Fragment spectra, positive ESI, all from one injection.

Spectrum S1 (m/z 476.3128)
m/z 67.0546 : 156 = C5H7+; 69.0701 : 81 = C5H9+; 81.0700 : 279 = C6H9+; 91.0542 : 93 = C7H7+; 93.0697 : 124 = C7H9+; 95.0855 : 352 = C7H11+; 107.0853 : 71 = C8H11+; 109.1012 : 242 = C8H13+; 119.0857 : 43 = C9H11+; 121.1010 : 118 = C9H13+; 123.0439 : 199 = C7H7O2+; 123.1165 : 121 = C9H15+; 133.1010 : 71 = C10H13+; 135.1167 : 90 = C10H15+; 136.0754 : 70 = C8H10NO+; 137.1322 : 84 = C10H17+; 145.1006 : 45 = C11H13+; 149.0961 : 999 = C10H13O+; 149.1322 : 42 = C11H17+; 163.0748 : 110 = C10H11O2+; 165.0549 : 89 = C9H9O3+; 182.0811 : 88 = C9H12NO3+; 189.1273 : 105 = C13H17O+; 277.2154 : 42 = C18H29O2+; 279.2307 : 131 = C18H31O2+; 457.2948 : 139 = C31H39NO2+•.
Assignment: Tentative composition C31H42NO3+. Retention 4.5 min.

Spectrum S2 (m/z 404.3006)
m/z 55.0547 : 195 = C4H7+; 67.0546 : 557 = C5H7+; 69.0702 : 555 = C5H9+; 79.0543 : 170 = C6H7+; 81.0700 : 999 = C6H9+; 83.0856 : 386 = C6H11+; 93.0698 : 470 = C7H9+; 95.0855 : 732 = C7H11+; 97.1013 : 362 = C7H13+; 99.0803 : 330 = C6H11O+; 105.0697 : 370 = C8H9+; 107.0854 : 436 = C8H11+; 109.1014 : 806 = C8H13+; 114.0915 : 380 = C6H12NO+; 119.0853 : 190 = C9H11+; 121.1010 : 391 = C9H13+; 123.1163 : 313 = C9H15+; 125.0961 : 426 = C8H13O+; 133.1011 : 427 = C10H13+; 135.1167 : 315 = C10H15+; 145.1017 : 161 = C11H13+; 147.1166 : 468 = C11H15+; 149.0955 : 162 = C10H13O+; 149.1324 : 309 = C11H17+; 159.1161 : 282 = C12H15+; 161.1323 : 514 = C12H17+; 173.1170 : 333 = C9H17O3+; 173.1314 : 155 = C13H17+; 189.1120 : 178 = C9H17O4+; 229.1429 : 510 = C12H21O4+; 277.2163 : 653 = C18H29O2+; 295.2261 : 144 = C18H31O3+; 337.2525 : 279; 351.2545 : 158 = C21H35O4+; 369.2763 : 847; 404.3053 : 417.
Assignment: Tentative composition C21H42NO6+. Retention 4.6 min.

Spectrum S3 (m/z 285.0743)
m/z 67.0543 : 14 = C5H7+; 79.0545 : 13 = C6H7+; 81.0700 : 25; 95.0854 : 57; 95.9182 : 13; 107.0857 : 17; 109.1010 : 18; 119.0850 : 15; 133.1009 : 18; 165.0177 : 132 = C8H5O4+; 183.0294 : 90 = C8H7O5+; 222.9731 : 12; 249.1444 : 13; 253.0860 : 26; 285.0749 : 999 = precursor.
Assignment: Tentative composition C16H13O5+. Retention 4.5 min.

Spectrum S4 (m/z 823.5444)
m/z 69.0337 : 160 = C4H5O+; 91.9275 : 63; 155.0700 : 83 = C8H11O3+; 413.2379 : 174; 415.2797 : 55 = C21H44KO5+; 430.2448 : 121 = C24H39KO4+•; 431.2531 : 999 = C24H40KO4+; 432.2554 : 197; 447.2413 : 78; 448.2436 : 99; 449.2561 : 348 = C25H37O7+; 450.2552 : 67.
Assignment: Tentative composition C48H80KO8+. This ion alone may not settle the call. Retention 5.0 min.

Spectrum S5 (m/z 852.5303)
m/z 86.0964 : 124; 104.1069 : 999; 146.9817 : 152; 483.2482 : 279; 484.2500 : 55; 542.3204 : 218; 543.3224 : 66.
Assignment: Small ions: 104.1069 C5H14NO+, 86.0964 C5H12N+. Possible markers: 104.1069 (choline). Formula: undetermined. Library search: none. Retention 5.1 min.

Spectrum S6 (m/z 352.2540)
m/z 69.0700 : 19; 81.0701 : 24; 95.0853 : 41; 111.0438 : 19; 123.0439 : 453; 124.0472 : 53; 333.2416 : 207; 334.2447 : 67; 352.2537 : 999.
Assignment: Small ions: 95.0853 C7H11+, 81.0701 C6H9+. Formula: undetermined. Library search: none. Retention 5.2 min.

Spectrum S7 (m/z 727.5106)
m/z 335.2185 : 152 = C18H32NaO4+; 336.2217 : 120; 337.2343 : 999 = C18H34NaO4+; 338.2357 : 158.
Assignment: Tentative composition C42H72NaO8+. Retention 4.7 min.

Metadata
Species: Mus musculus
Instrument: Q Exactive
Strain: C57BL/6N
Method: C18 UHPLC, Q Exactive, positive mode
Material: feces
Study: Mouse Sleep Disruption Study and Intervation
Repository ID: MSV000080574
